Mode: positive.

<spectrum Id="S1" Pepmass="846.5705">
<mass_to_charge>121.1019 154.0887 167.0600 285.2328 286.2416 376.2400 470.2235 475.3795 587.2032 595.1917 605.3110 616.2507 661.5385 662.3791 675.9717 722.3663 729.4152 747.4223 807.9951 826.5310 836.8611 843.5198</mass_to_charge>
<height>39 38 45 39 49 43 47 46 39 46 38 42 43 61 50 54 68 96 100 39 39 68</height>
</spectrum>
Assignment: Tentative composition C48H81NO9P+. This ion alone may not settle the call. tR 478 s.

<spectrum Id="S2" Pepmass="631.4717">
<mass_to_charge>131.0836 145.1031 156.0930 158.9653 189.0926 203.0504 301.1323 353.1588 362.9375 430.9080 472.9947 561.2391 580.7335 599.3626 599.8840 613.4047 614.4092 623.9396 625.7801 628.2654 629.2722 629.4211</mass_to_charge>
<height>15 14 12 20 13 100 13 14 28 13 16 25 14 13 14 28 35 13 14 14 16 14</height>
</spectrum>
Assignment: Tentative composition C40H64NaO4+. A better scan would help confirm this. tR 491 s.

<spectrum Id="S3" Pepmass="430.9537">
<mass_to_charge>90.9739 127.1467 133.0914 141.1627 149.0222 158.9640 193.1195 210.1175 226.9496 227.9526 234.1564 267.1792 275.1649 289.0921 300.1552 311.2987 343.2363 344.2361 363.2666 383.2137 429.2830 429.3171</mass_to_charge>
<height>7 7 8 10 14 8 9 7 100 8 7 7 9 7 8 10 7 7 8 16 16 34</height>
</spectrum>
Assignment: Likely inorganic or metal-containing ion. A better scan would help confirm this. (p = 0.74). tR 652 s.

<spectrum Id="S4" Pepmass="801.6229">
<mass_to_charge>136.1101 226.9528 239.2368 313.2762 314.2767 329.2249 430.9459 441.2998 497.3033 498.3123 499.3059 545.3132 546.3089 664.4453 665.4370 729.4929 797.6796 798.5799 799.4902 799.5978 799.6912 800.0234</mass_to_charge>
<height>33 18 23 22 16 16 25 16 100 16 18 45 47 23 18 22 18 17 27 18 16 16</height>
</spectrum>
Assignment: Tentative composition C45H87NO8P+. The selected precursor is its M+1 isotope peak. tR 721 s.

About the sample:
Sample origin: Cyanobacteria
Acquired on: maXis
Preparation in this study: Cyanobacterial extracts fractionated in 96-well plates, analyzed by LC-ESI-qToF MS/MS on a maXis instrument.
Sample: method: LC-ESI-qToF MS/MS, maXis
Study: Cyanobacteria
